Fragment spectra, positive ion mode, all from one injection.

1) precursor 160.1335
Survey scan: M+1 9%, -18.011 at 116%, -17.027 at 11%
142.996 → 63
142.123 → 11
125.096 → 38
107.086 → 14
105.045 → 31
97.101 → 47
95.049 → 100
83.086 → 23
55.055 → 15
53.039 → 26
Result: The ion is C8H18NO2+. Much of the strong signal is not assigned to this ion. RT = 92 s Collision energy 30.

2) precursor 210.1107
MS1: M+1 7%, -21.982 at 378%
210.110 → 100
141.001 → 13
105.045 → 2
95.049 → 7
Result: The ion is C9H17NNaO3+. This ion alone may not settle the call. RT = 93 s Collision energy 30.

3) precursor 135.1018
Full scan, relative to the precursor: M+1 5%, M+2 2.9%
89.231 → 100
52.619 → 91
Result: The ion is C6H15O3+. This scan alone may not settle the call. Much of the strong signal is not assigned to this ion. RT = 94 s Collision energy 30.

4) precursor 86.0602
86.060 → 100 <C4H8NO+ precursor>
69.034 → 6 <C4H5O+ loss of NH3>
58.065 → 1 <C3H8N+ loss of CO>
Result: C4H8NO+; most likely C4H7NO as [M+H]+. No structure assigned. RT = 95 s Collision energy 30.

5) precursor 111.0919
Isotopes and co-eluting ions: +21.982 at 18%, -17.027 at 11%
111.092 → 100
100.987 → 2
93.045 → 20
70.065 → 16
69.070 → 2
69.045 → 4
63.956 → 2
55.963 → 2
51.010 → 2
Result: The ion is C6H11N2+. RT = 95 s Collision energy 30.

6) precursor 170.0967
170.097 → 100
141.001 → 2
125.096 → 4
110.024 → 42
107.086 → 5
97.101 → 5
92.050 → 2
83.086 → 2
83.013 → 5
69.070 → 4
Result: Best ion formula, uncertain: C12H12N+. This scan alone may not settle the call. The spectrum may be mixed. RT = 97 s Collision energy 30.

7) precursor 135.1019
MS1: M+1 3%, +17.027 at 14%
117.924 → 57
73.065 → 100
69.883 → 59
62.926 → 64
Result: C6H15O3+; most likely C6H14O3 as [M+H]+. No structure assigned. Much of the strong signal is not assigned to this ion. RT = 97 s Collision energy 30.

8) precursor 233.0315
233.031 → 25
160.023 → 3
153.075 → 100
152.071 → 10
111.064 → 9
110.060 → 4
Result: The ion is C8H10NO5S+. The selected precursor is its M+1 isotope peak. The spectrum may be mixed. RT = 98 s Collision energy 30.

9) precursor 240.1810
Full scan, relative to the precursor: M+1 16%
195.123 → 100 <C8H19O5+ loss of C2H7N>
177.114 → 4
133.086 → 32
112.144 → 3
107.071 → 4
89.060 → 44 <C4H9O2+>
Result: [M+NH4]+ of C10H22O5, probably 3,6,9,12-Tetraoxatetradecan-1-ol, CCOCCOCCOCCOCCO. Likely class: Organooxygen compounds. RT = 99 s Collision energy 30.
Candidates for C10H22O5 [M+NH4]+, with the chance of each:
- 3,6,9,12-Tetraoxatetradecan-1-ol, CCOCCOCCOCCOCCO (0.73)
- none of these (0.27)

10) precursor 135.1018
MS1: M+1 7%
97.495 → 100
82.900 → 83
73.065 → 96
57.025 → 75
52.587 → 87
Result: C6H15O3+; most likely C6H14O3 as [M+H]+. No structure assigned. Much of the strong signal is not assigned to this ion. RT = 101 s Collision energy 30.

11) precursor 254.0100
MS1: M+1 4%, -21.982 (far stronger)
254.010 → 37 <C8H9NNaO5S+ precursor>
174.053 → 100 <C8H9NNaO2+ loss of SO3>
151.039 → 9 <C8H7O3+>
Result: [M+Na]+ of C8H9NO5S, probably Paracetamol sulfate, CC(=O)Nc1ccc(OS(=O)(=O)O)cc1. Likely class: Organic sulfuric acids and derivatives. This ion alone may not settle the call. RT = 103 s Collision energy 30.

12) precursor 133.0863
100.460 → 9
89.060 → 100 <C4H9O2+ loss of C2H4O>
59.024 → 9
Result: C6H13O3+; most likely C6H12O3 as [M+H]+. No structure assigned. This scan alone may not settle the call. RT = 103 s Collision energy 30.
Candidates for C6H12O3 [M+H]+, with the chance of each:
- Paraldehyde, CC1OC(C)OC(C)O1 (0.34)
- none of these (0.66)

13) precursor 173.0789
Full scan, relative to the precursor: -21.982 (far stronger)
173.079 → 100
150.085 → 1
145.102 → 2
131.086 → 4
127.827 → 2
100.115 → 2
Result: The ion is C6H14NaO4+. This ion alone may not settle the call. RT = 103 s Collision energy 30.

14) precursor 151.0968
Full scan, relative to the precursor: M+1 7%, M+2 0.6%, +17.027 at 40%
151.097 → 3 <C6H15O4+ precursor>
107.070 → 4
89.060 → 100 <C4H9O2+ (*CCOCCO)>
Result: [M+H]+ of C6H14O4, probably Triethylene glycol, OCCOCCOCCO. Likely class: Organooxygen compounds. RT = 103 s Collision energy 30.
Candidates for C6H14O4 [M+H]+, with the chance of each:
- Triethylene glycol, OCCOCCOCCO (0.81)
- none of these (0.19)

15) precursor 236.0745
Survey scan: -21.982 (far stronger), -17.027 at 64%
219.048 → 100 <C12H11O2S+ loss of NH3>
198.768 → 22
170.932 → 5
161.928 → 6
154.076 → 30
152.085 → 6
152.071 → 38 <C8H10NO2+ loss of C4H4S>
141.001 → 31 <C6H5O2S+ loss of C6H9N>
110.061 → 7 <C6H8NO+>
56.033 → 6
Result: C12H14NO2S+; most likely C12H13NO2S as [M+H]+. No structure assigned. RT = 104 s Collision energy 30.

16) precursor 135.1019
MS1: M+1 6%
73.065 → 100 <C4H9O+ loss of C2H6O2>
56.768 → 44
Result: C6H15O3+; most likely C6H14O3 as [M+H]+. No structure assigned. This scan alone may not settle the call. RT = 104 s Collision energy 30.
Candidates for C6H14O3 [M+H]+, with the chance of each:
- 2-(2-Ethoxyethoxy)ethanol, CCOCCOCCO (0.13)
- none of these (0.87)

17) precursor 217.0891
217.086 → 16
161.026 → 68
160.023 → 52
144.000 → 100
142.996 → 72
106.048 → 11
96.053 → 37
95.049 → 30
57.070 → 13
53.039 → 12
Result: Reads as magnesium adduct ion (MgC4H16N3O4Na+). RT = 105 s Collision energy 30.

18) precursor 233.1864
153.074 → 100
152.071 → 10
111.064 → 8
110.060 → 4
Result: Best ion formula, uncertain: C11H25N2O3+. This scan alone may not settle the call. Much of the strong signal is not assigned to this ion. The spectrum may be mixed. RT = 105 s Collision energy 30.

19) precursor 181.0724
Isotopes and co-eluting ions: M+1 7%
181.072 → 100 <C7H9N4O2+ precursor>
142.061 → 6 <C5H8N3O2+ loss of C2HN>
138.067 → 2 <C6H8N3O+ loss of HNCO>
124.051 → 11 <C5H6N3O+ loss of C2H3NO>
Result: [M+H]+ of C7H8N4O2, probably Theophylline, Cn1c(=O)c2[nH]cnc2n(C)c1=O. Likely class: Imidazopyrimidines. RT = 107 s Collision energy 30.
Candidates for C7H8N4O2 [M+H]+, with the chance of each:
- Theophylline, Cn1c(=O)c2[nH]cnc2n(C)c1=O (0.75)
- Paraxanthine, Cn1c(O)nc2ncn(C)c2c1=O (0.09)
- 1,9-dimethyl-3H-purine-2,6-dione, Cn1c(=O)[nH]c2c(ncn2C)c1=O (0.04)
- none of these (0.12)

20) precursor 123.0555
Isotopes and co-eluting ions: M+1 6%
123.056 → 100 <C6H7N2O+ precursor>
106.029 → 1 <C6H4NO+ loss of NH3>
96.045 → 4 <C5H6NO+ loss of HCN>
80.050 → 12 <C5H6N+ loss of HNCO>
Result: [M+H]+ of C6H6N2O, probably Nicotinamide, NC(=O)c1cccnc1. Likely class: Pyridines and derivatives. RT = 107 s Collision energy 30.
Candidates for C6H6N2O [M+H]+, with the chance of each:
- Nicotinamide, NC(=O)c1cccnc1 (0.88)
- none of these (0.12)

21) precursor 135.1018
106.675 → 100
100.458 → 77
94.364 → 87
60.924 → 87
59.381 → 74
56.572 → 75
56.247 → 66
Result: Best ion formula, uncertain: C6H15O3+. This scan alone may not settle the call. Much of the strong signal is not assigned to this ion. RT = 108 s Collision energy 30.

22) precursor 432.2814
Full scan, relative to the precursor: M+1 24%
415.254 → 21 <C18H39O10+ loss of NH3>
221.139 → 5 <C10H21O5+ (*CCOCCOCCOCCOCCO)>
177.112 → 19 <C8H17O4+ (*CCOCCOCCOCCO)>
133.086 → 61 <C6H13O3+ (*CCOCCOCCO)>
119.086 → 7 <C9H11+>
107.071 → 3
89.060 → 100 <C4H9O2+ (*CCOCCO)>
87.044 → 5 <C4H7O2+>
Result: [M+NH4]+ of C18H38O10, probably Nonaethylene glycol, OCCOCCOCCOCCOCCOCCOCCOCCOCCO. Likely class: Organooxygen compounds. RT = 110 s Collision energy 30.
Candidates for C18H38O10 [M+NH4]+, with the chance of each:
- Nonaethylene glycol, OCCOCCOCCOCCOCCOCCOCCOCCOCCO (0.88)
- none of these (0.12)

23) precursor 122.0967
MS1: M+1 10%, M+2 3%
122.097 → 100 <C8H12N+ precursor>
81.070 → 1 <C6H9+ loss of C2H3N>
79.054 → 1 <C6H7+ loss of C2H5N>
Result: The ion is C8H12N+. This scan alone may not settle the call. RT = 110 s Collision energy 30.

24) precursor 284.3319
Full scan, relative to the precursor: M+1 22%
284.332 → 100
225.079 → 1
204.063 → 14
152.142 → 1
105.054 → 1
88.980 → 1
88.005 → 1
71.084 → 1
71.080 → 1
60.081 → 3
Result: Best ion formula, uncertain: C19H42N+. RT = 111 s Collision energy 30.

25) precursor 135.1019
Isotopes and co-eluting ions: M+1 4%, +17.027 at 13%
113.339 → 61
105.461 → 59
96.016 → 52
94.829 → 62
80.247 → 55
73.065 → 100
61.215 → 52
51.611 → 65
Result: The ion is C6H15O3+. This scan alone may not settle the call. Much of the strong signal is not assigned to this ion. RT = 111 s Collision energy 30.

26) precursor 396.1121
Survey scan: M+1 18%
379.085 → 100 <C18H19O7S+ loss of NH3>
361.075 → 62 <C18H17O6S+ loss of H2O + NH3>
343.064 → 10 <C18H15O5S+ loss of 2 H2O + NH3>
333.078 → 11
299.128 → 31 <C18H19O4+ loss of H3NO3S>
281.118 → 52
263.108 → 30
187.007 → 18 <C7H7O4S+>
133.065 → 97 <C9H9O+>
107.049 → 43 <C7H7O+>
Result: Tentatively Enterolactone 3''-sulfate, O=C1OCC(Cc2cccc(OS(=O)(=O)O)c2)C1Cc1cccc(O)c1 or a related isomer (C18H18O7S, [M+NH4]+). Likely class: Furanoid lignans. RT = 111 s Collision energy 30.
Candidates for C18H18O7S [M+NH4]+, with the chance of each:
- Enterolactone 3'-sulfate, O=C1OCC(Cc2cccc(O)c2)C1Cc1cccc(OS(=O)(=O)O)c1 (0.30)
- Enterolactone 3''-sulfate, O=C1OCC(Cc2cccc(OS(=O)(=O)O)c2)C1Cc1cccc(O)c1 (0.26)
- none of these (0.44)

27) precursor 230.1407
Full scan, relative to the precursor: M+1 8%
230.141 → 100 <C12H16N5+ precursor>
207.118 → 1
148.088 → 1 <C8H10N3+ loss of C4H6N2>
124.087 → 2 <C6H10N3+>
86.060 → 1
82.065 → 1 <C5H8N+>
69.901 → 1
Result: The ion is C12H16N5+. Likely class: Diazines. This scan alone may not settle the call. RT = 112 s Collision energy 30.

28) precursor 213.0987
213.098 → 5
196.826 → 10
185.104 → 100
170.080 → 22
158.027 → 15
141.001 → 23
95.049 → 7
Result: Neutral losses: CO to 185.104. Low-mass fragments fit 95.049 C6H7O+. No confident formula. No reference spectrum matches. RT = 113 s Collision energy 30.

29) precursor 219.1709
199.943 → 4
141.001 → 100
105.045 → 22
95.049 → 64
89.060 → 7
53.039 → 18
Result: Low-mass fragments fit 89.060 C4H9O2+, 53.039 C4H5+. No confident formula. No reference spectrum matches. The spectrum may be mixed. RT = 113 s Collision energy 30.

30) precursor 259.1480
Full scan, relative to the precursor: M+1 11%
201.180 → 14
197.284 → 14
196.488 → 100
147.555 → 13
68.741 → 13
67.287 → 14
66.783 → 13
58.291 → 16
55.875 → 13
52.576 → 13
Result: Best ion formula, uncertain: C12H23N2O2S+. This scan alone may not settle the call. Much of the strong signal is not assigned to this ion. RT = 114 s Collision energy 30.

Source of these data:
Sample origin: Homo sapiens
Acquired on: Thermo Q Exactive Plus Orbitrap
This injection: material: jejunum lumen supernatant; method: HILIC, positive mode; time: time point 7; factor: Time point 7
Data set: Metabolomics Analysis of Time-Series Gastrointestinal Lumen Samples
